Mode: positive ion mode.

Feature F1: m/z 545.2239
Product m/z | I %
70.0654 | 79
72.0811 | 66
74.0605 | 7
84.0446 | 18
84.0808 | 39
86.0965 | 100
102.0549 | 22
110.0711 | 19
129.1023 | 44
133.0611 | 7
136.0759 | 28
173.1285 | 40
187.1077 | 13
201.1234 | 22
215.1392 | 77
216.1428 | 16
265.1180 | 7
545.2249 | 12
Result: Small ions: 136.0759 C8H10NO+, 110.0711 C5H8N3+, 102.0549 C4H8NO2+, 86.0965 C5H12N+, 84.0808 C5H10N+, 84.0446 C4H6NO+, 74.0605 C3H8NO+, 72.0811 C4H10N+, 70.0654 C4H8N+. Retention time: 2.5 min.

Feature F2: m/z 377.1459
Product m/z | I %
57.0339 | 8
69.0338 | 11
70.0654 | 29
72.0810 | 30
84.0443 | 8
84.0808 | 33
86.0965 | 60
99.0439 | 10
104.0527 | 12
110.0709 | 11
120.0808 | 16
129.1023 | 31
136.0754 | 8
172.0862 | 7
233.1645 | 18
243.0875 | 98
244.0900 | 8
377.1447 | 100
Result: Likely Riboflavin, Cc1cc2nc3c(=O)[nH]c(=O)nc-3n(CC(O)C(O)C(O)CO)c2cc1C (C17H20N4O6, [M+H]+). Confidence 0.86. Retention time: 2.5 min.
Chance of each structure for C17H20N4O6 [M+H]+: Riboflavin, Cc1cc2nc3c(=O)[nH]c(=O)nc-3n(CC(O)C(O)C(O)CO)c2cc1C (0.86) | none of these (0.14)
Peak assignments: 377.1447: C17H21N4O6+ precursor | 233.1645: C14H21N2O+ loss of C3N2O5 | 172.0862: C10H10N3+ | 136.0754: C8H10NO+ | 129.1023: C6H13N2O+ | 120.0808: C8H10N+ | 110.0709: C5H8N3+ | 99.0439: C5H7O2+ | 86.0965: C5H12N+ | 84.0808: C5H10N+ | 84.0443: C4H6NO+ | 72.0810: C4H10N+ | 70.0654: C4H8N+ | 69.0338: C4H5O+ | 57.0339: C3H5O+

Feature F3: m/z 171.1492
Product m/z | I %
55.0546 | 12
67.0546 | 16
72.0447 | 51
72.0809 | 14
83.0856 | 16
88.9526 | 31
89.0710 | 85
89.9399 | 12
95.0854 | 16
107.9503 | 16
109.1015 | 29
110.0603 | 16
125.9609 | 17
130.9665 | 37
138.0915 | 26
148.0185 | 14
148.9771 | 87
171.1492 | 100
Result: Ion formula C9H19N2O+; adduct and structure open. Confidence 0.90. Retention time: 2.5 min.
Peak assignments: 171.1492: C9H19N2O+ precursor | 109.1015: C8H13+ loss of CH6N2O | 95.0854: C7H11+ loss of C2H8N2O | 89.0710: C3H9N2O+ loss of C6H10 | 83.0856: C6H11+ loss of C3H8N2O | 72.0809: C4H10N+ loss of C5H9NO | 72.0447: C3H6NO+ loss of C6H13N | 67.0546: C5H7+ loss of C4H12N2O | 55.0546: C4H7+ loss of C5H12N2O

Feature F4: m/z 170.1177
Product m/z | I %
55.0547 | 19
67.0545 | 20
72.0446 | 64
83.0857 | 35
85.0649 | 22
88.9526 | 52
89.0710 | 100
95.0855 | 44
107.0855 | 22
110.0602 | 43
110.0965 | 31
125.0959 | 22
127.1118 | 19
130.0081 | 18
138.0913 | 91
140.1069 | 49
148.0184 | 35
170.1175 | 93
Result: Best ion formula, uncertain: C9H16NO2+. Confidence 0.77. Retention time: 2.5 min.
Peak assignments: 170.1175: C9H16NO2+ precursor | 140.1069: C8H14NO+ loss of CH2O | 138.0913: C8H12NO+ loss of CH4O | 127.1118: C8H15O+ loss of HNCO | 125.0959: C8H13O+ loss of CH3NO | 110.0965: C7H12N+ loss of C2H4O2 | 110.0602: C6H8NO+ loss of C3H8O | 107.0855: C8H11+ loss of CH5NO2 | 95.0855: C7H11+ loss of C2H5NO2 | 85.0649: C5H9O+ loss of C4H7NO | 83.0857: C6H11+ loss of C3H5NO2 | 72.0446: C3H6NO+ loss of C6H10O | 67.0545: C5H7+ loss of C4H9NO2 | 55.0547: C4H7+ loss of C5H9NO2

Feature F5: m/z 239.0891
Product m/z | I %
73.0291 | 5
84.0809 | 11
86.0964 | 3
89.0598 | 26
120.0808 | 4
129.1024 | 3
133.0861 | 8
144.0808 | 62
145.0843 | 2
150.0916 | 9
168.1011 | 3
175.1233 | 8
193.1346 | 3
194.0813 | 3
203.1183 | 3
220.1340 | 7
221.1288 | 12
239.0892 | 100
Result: Small ions: 144.0808 C10H10N+, 133.0861 C6H13O3+, 129.1024 C6H13N2O+, 120.0808 C8H10N+, 89.0598 C4H9O2+, 84.0809 C5H10N+, 73.0291 C3H5O2+. Retention time: 2.5 min.

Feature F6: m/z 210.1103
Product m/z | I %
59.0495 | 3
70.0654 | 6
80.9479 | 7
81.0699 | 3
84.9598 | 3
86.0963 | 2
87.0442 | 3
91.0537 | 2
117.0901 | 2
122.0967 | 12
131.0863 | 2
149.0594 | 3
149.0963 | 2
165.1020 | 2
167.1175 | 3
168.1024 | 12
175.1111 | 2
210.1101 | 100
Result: Small ions: 91.0537 C7H7+, 87.0442 C4H7O2+, 86.0963 C5H12N+, 81.0699 C6H9+, 70.0654 C4H8N+, 59.0495 C3H7O+. Retention time: 2.5 min.

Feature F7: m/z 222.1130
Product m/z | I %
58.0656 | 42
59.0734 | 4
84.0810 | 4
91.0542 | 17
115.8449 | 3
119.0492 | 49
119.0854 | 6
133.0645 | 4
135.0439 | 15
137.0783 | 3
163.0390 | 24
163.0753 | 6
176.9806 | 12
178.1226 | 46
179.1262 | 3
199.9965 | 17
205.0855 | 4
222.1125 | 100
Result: Best ion formula, uncertain: C12H16NO3+. Confidence 0.77. Retention time: 2.6 min.
Peak assignments: 222.1125: C12H16NO3+ precursor | 205.0855: C12H13O3+ loss of NH3 | 178.1226: C11H16NO+ loss of CO2 | 163.0753: C10H11O2+ loss of C2H5NO | 163.0390: C9H7O3+ loss of C3H9N | 135.0439: C8H7O2+ loss of C4H9NO | 133.0645: C9H9O+ loss of C3H7NO2 | 119.0854: C9H11+ loss of C3H5NO3 | 119.0492: C8H7O+ loss of C4H9NO2 | 91.0542: C7H7+ loss of C5H9NO3 | 84.0810: C5H10N+ loss of C7H6O3 | 58.0656: C3H8N+ loss of C9H8O3

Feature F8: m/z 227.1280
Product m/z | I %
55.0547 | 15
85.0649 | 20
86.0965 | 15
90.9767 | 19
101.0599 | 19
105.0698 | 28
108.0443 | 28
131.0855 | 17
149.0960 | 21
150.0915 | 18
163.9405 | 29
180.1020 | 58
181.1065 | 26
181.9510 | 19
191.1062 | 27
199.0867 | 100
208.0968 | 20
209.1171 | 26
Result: Losses from the precursor: H2O to 209.1171, 2 H2O to 191.1062. Small ions: 150.0915 C9H12NO+, 105.0698 C8H9+, 101.0599 C5H9O2+, 86.0965 C5H12N+, 85.0649 C5H9O+, 55.0547 C4H7+. Retention time: 2.6 min.

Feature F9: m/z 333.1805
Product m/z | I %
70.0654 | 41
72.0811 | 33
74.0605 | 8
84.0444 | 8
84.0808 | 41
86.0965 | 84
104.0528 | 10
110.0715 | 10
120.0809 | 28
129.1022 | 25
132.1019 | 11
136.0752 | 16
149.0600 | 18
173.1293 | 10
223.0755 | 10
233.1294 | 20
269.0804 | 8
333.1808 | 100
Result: Ion C18H25N2O4+, likely [M+H]+ of C18H24N2O4; structure open. Confidence 0.75. Retention time: 2.6 min.
Peak assignments: 333.1808: C18H25N2O4+ precursor | 233.1294: C13H17N2O2+ loss of C5H8O2 | 223.0755: C15H11O2+ loss of C3H14N2O2 | 173.1293: C8H17N2O2+ loss of C10H8O2 | 149.0600: C9H9O2+ loss of C9H16N2O2 | 136.0752: C8H10NO+ loss of C10H15NO3 | 132.1019: C6H14NO2+ | 129.1022: C6H13N2O+ | 120.0809: C8H10N+ | 86.0965: C5H12N+ | 84.0808: C5H10N+ | 84.0444: C4H6NO+ | 74.0605: C3H8NO+ | 72.0811: C4H10N+ | 70.0654: C4H8N+

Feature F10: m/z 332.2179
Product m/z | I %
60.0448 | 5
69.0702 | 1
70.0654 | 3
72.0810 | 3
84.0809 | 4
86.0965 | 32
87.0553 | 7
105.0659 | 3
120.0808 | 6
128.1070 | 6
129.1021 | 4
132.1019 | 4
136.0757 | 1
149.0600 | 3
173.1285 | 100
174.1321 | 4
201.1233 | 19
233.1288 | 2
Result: Tentatively Ser-Ile-Leu, CCC(C)C(NC(=O)C(N)CO)C(=O)NC(CC(C)C)C(=O)O or a related isomer (C15H29N3O5, [M+H]+). Likely class: Carboxylic acids and derivatives. Confidence 0.51. Retention time: 2.6 min.
Chance of each structure for C15H29N3O5 [M+H]+: Ser-Ile-Ile, CCC(C)C(NC(=O)C(NC(=O)C(N)CO)C(C)CC)C(=O)O (0.16) | Ser-Ile-Leu, CCC(C)C(NC(=O)C(N)CO)C(=O)NC(CC(C)C)C(=O)O (0.10) | Ser-Leu-Leu, CC(C)CC(NC(=O)C(CC(C)C)NC(=O)C(N)CO)C(=O)O (0.04) | Ser-Leu-Ile, CCC(C)C(NC(=O)C(CC(C)C)NC(=O)C(N)CO)C(=O)O (0.04) | none of these (0.66)
Peak assignments: 201.1233: C9H17N2O3+ loss of C6H13NO2 | 173.1285: C8H17N2O2+ loss of C7H13NO3 | 132.1019: C6H14NO2+ | 128.1070: C7H14NO+ | 120.0808: C8H10N+ | 87.0553: C3H7N2O+ | 86.0965: C5H12N+ | 60.0448: C2H6NO+

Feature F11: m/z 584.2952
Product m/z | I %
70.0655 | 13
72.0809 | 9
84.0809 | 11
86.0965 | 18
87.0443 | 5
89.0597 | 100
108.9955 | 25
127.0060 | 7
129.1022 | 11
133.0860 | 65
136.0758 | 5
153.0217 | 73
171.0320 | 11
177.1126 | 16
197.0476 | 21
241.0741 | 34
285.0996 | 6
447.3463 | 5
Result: Small ions: 136.0758 C8H10NO+, 133.0860 C6H13O3+, 89.0597 C4H9O2+, 87.0443 C4H7O2+, 86.0965 C5H12N+, 84.0809 C5H10N+, 72.0809 C4H10N+, 70.0655 C4H8N+. Retention time: 2.6 min.

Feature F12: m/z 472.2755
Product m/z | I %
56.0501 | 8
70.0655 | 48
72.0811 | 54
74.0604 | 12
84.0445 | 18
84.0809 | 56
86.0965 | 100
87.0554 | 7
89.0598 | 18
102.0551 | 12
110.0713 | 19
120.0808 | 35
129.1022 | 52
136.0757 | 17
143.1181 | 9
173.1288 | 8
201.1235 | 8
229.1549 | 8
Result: Ion formula C20H42NO11+; adduct and structure open. This scan alone may not settle the call. Confidence 0.90. Retention time: 2.6 min.
Peak assignments: 89.0598: C4H9O2+

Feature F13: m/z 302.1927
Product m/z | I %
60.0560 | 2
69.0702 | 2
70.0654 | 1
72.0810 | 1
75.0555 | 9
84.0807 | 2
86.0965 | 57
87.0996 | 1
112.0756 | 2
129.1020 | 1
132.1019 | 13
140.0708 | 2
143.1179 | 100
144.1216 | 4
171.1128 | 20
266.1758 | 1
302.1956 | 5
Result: Small ions: 86.0965 C5H12N+, 75.0555 C2H7N2O+. Retention time: 2.6 min.

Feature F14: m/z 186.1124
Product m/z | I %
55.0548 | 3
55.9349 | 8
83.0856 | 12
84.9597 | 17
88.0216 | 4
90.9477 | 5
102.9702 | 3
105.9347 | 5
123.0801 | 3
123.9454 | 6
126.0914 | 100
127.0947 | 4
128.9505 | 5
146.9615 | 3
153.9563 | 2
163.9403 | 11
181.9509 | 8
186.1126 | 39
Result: Ion C9H16NO3+, likely [M+H]+ of C9H15NO3; structure open. This scan alone may not settle the call. Confidence 0.72. Retention time: 2.6 min.
Peak assignments: 186.1126: C9H16NO3+ precursor | 126.0914: C7H12NO+ loss of C2H4O2 | 83.0856: C6H11+ loss of C3H5NO3

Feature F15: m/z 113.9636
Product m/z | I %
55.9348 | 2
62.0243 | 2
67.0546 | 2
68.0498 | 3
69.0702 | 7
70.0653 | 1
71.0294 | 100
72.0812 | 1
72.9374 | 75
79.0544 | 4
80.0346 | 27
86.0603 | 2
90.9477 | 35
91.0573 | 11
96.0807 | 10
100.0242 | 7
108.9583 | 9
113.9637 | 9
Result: Probably not a sample metabolite as such: iron adduct ion, FeC2H4NO+. Confidence 0.97. Retention time: 2.6 min.

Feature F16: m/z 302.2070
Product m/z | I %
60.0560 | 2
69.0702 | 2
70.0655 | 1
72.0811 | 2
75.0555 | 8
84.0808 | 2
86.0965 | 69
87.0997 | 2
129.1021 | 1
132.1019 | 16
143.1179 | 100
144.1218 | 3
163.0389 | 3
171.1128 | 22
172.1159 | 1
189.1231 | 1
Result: Tentatively Gly-Leu-Ile, CCC(C)C(NC(=O)C(CC(C)C)NC(=O)CN)C(=O)O or a related isomer (C14H27N3O4, [M+H]+). Confidence 0.50. Retention time: 2.6 min.
Chance of each structure for C14H27N3O4 [M+H]+: Gly-Ile-Ile, CCC(C)C(NC(=O)C(NC(=O)CN)C(C)CC)C(=O)O (0.17) | Gly-Leu-Ile, CCC(C)C(NC(=O)C(CC(C)C)NC(=O)CN)C(=O)O (0.05) | Gly-Ile-Leu, CCC(C)C(NC(=O)CN)C(=O)NC(CC(C)C)C(=O)O (0.04) | none of these (0.74)
Peak assignments: 171.1128: C8H15N2O2+ loss of C6H13NO2 | 143.1179: C7H15N2O+ loss of C7H13NO3 | 132.1019: C6H14NO2+ loss of C8H14N2O2 | 86.0965: C5H12N+ | 75.0555: C2H7N2O+

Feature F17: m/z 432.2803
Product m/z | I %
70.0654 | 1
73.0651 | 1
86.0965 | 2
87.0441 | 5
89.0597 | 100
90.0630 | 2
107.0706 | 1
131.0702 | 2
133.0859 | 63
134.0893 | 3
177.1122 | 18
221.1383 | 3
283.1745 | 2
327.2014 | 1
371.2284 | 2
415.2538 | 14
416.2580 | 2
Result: Likely Nonaethylene glycol, OCCOCCOCCOCCOCCOCCOCCOCCOCCO (C18H38O10, [M+NH4]+). Likely class: Organooxygen compounds. Confidence 0.88. Retention time: 2.7 min.
Chance of each structure for C18H38O10 [M+NH4]+: Nonaethylene glycol, OCCOCCOCCOCCOCCOCCOCCOCCOCCO (0.88) | none of these (0.12)
Peak assignments: 415.2538: C18H39O10+ loss of NH3 | 177.1122: C8H17O4+ (piece *CCOCCOCCOCCO) | 133.0859: C6H13O3+ (piece *CCOCCOCCO) | 89.0597: C4H9O2+ (piece *CCOCCO) | 87.0441: C4H7O2+

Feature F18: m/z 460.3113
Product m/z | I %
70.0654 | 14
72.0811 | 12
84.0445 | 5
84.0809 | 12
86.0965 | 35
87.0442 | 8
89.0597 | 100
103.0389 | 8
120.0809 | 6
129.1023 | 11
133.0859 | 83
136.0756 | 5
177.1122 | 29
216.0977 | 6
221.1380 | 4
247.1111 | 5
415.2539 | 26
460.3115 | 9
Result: Best ion formula, uncertain: C20H46NO10+. Confidence 0.88. Retention time: 2.7 min.
Peak assignments: 460.3115: C20H46NO10+ precursor | 415.2539: C18H39O10+ loss of C2H7N | 221.1380: C10H21O5+ | 177.1122: C8H17O4+ | 133.0859: C6H13O3+ | 103.0389: C4H7O3+ | 89.0597: C4H9O2+ | 87.0442: C4H7O2+

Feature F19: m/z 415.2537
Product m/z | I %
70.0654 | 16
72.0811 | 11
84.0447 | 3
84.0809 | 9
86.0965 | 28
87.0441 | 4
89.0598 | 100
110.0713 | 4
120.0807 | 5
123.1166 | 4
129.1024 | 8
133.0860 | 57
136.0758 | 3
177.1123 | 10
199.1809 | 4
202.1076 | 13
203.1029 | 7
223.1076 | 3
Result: Small ions: 129.1024 C6H13N2O+, 89.0598 C4H9O2+, 86.0965 C5H12N+, 84.0809 C5H10N+, 72.0811 C4H10N+, 70.0654 C4H8N+. Retention time: 2.7 min.

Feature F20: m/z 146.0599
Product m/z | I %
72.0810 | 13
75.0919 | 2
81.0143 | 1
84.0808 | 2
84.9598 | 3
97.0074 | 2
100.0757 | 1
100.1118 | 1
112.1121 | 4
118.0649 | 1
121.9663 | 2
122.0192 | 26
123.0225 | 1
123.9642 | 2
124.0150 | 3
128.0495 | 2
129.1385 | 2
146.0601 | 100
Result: Ion formula C9H8NO+; adduct and structure open. Retention time: 2.7 min.

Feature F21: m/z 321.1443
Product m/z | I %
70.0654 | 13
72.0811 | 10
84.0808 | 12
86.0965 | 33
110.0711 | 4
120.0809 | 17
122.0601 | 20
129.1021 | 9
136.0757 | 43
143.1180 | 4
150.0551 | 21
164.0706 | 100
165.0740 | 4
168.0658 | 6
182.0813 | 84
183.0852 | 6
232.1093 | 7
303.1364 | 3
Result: Best ion formula, uncertain: C16H21N2O5+. This scan alone may not settle the call. Confidence 0.71. Retention time: 2.7 min.
Peak assignments: 182.0813: C9H12NO3+ loss of C7H9NO2 | 168.0658: C8H10NO3+ loss of C8H11NO2 | 164.0706: C9H10NO2+ loss of C7H11NO3 | 150.0551: C8H8NO2+ loss of C8H13NO3 | 136.0757: C8H10NO+ loss of C8H11NO4 | 129.1021: C6H13N2O+ loss of C10H8O4 | 122.0601: C7H8NO+ loss of C9H13NO4 | 120.0809: C8H10N+ | 86.0965: C5H12N+ | 84.0808: C5H10N+ | 72.0811: C4H10N+ | 70.0654: C4H8N+

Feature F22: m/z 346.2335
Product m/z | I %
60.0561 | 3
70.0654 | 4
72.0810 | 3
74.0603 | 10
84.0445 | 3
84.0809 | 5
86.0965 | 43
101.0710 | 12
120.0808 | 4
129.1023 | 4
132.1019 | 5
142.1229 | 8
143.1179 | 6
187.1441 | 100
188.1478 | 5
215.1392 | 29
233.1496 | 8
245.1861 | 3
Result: Tentatively Thr-Leu-Ile, CCC(C)C(NC(=O)C(CC(C)C)NC(=O)C(N)C(C)O)C(=O)O or a related isomer (C16H31N3O5, [M+H]+). Confidence 0.52. Retention time: 2.7 min.
Chance of each structure for C16H31N3O5 [M+H]+: Thr-Ile-Ile, CCC(C)C(NC(=O)C(NC(=O)C(N)C(C)O)C(C)CC)C(=O)O (0.13) | Thr-Ile-Leu, CCC(C)C(NC(=O)C(N)C(C)O)C(=O)NC(CC(C)C)C(=O)O (0.07) | Thr-Leu-Ile, CCC(C)C(NC(=O)C(CC(C)C)NC(=O)C(N)C(C)O)C(=O)O (0.05) | none of these (0.75)
Peak assignments: 233.1496: C10H21N2O4+ loss of C6H11NO | 215.1392: C10H19N2O3+ loss of C6H13NO2 | 187.1441: C9H19N2O2+ loss of C7H13NO3 | 143.1179: C7H15N2O+ | 142.1229: C8H16NO+ | 132.1019: C6H14NO2+ | 129.1023: C6H13N2O+ | 120.0808: C8H10N+ | 101.0710: C4H9N2O+ | 86.0965: C5H12N+ | 84.0809: C5H10N+ | 74.0603: C3H8NO+ | 70.0654: C4H8N+

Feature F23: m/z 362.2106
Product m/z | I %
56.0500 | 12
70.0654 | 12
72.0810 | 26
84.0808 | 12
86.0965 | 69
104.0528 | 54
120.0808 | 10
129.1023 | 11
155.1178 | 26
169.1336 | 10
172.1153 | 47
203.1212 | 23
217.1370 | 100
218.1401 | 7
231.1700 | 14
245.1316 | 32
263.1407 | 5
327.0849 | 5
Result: Ion C16H32N3O4S+, likely [M+H]+ of C16H31N3O4S; structure open. Confidence 0.83. Retention time: 2.7 min.
Chance of each structure for C16H31N3O4S [M+H]+: Met-Ile-Val, CCC(C)C(NC(=O)C(N)CCSC)C(=O)NC(C(=O)O)C(C)C (0.11) | Met-Leu-Val, CSCCC(N)C(=O)NC(CC(C)C)C(=O)NC(C(=O)O)C(C)C (0.09) | none of these (0.80)
Peak assignments: 245.1316: C11H21N2O2S+ loss of C5H11NO2 | 231.1700: C11H23N2O3+ loss of C5H9NOS | 217.1370: C10H21N2OS+ loss of C6H11NO3 | 203.1212: C9H19N2OS+ loss of C7H13NO3 | 172.1153: C9H18NS+ loss of C7H14N2O4 | 169.1336: C9H17N2O+ loss of C7H15NO3S | 155.1178: C8H15N2O+ | 129.1023: C6H13N2O+ | 120.0808: C8H10N+ | 104.0528: C4H10NS+ | 86.0965: C5H12N+ | 84.0808: C5H10N+ | 72.0810: C4H10N+ | 70.0654: C4H8N+ | 56.0500: C3H6N+

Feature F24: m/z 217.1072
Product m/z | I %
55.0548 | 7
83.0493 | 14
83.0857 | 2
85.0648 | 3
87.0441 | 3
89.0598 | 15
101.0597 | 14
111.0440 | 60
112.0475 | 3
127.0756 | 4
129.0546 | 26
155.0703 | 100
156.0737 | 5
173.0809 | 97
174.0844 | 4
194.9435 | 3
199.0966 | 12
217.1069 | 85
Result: Tentatively Lactone G (AA-DEG), O=C1CCCCC(=O)OCCOCCO1 or a related isomer (C10H16O5, [M+H]+). Confidence 0.63. Retention time: 2.7 min.
Chance of each structure for C10H16O5 [M+H]+: Lactone G (AA-DEG), O=C1CCCCC(=O)OCCOCCO1 (0.46) | none of these (0.54)
Peak assignments: 217.1069: C10H17O5+ precursor | 199.0966: C10H15O4+ loss of H2O | 173.0809: C8H13O4+ loss of C2H4O | 155.0703: C8H11O3+ loss of C2H6O2 | 129.0546: C6H9O3+ loss of C4H8O2 | 127.0756: C7H11O2+ loss of C3H6O3 | 111.0440: C6H7O2+ loss of C4H10O3 | 101.0597: C5H9O2+ loss of C5H8O3 | 89.0598: C4H9O2+ loss of C6H8O3 | 83.0493: C5H7O+ loss of C5H10O4 | 55.0548: C4H7+ loss of C6H10O5

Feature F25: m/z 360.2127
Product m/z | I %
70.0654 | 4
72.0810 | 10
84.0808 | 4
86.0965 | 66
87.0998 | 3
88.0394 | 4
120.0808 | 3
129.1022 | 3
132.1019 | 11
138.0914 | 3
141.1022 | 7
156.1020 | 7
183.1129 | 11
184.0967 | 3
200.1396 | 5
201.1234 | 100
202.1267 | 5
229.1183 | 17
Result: Tentatively Asp-Leu-Ile, CCC(C)C(NC(=O)C(CC(C)C)NC(=O)C(N)CC(=O)O)C(=O)O or a related isomer (C16H29N3O6, [M+H]+). Likely class: Polypeptides. Confidence 0.51. Retention time: 2.7 min.
Chance of each structure for C16H29N3O6 [M+H]+: Asp-Ile-Ile, CCC(C)C(NC(=O)C(NC(=O)C(N)CC(=O)O)C(C)CC)C(=O)O (0.11) | Asp-Leu-Ile, CCC(C)C(NC(=O)C(CC(C)C)NC(=O)C(N)CC(=O)O)C(=O)O (0.08) | Asp-Leu-Leu, CC(C)CC(NC(=O)C(CC(C)C)NC(=O)C(N)CC(=O)O)C(=O)O (0.07) | Asp-Ile-Leu, CCC(C)C(NC(=O)C(N)CC(=O)O)C(=O)NC(CC(C)C)C(=O)O (0.07) | none of these (0.67)
Peak assignments: 229.1183: C10H17N2O4+ loss of C6H13NO2 | 201.1234: C9H17N2O3+ loss of C7H13NO3 | 200.1396: C9H18N3O2+ loss of C7H12O4 | 183.1129: C9H15N2O2+ loss of C7H15NO4 | 156.1020: C8H14NO2+ | 141.1022: C7H13N2O+ | 132.1019: C6H14NO2+ | 86.0965: C5H12N+ | 84.0808: C5H10N+ | 72.0810: C4H10N+ | 70.0654: C4H8N+

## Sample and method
Source: Homo sapiens
Instrument: Q Exactive
Study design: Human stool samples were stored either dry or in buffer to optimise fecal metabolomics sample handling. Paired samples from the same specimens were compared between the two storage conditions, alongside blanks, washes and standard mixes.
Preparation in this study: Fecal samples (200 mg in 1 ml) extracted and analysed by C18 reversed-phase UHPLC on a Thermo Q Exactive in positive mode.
Method: C18 RP UHPLC positive, Q Exactive
Material: stool
Treatment: stored in buffer
Data set: Neurogerm Core buffer-stored samples.
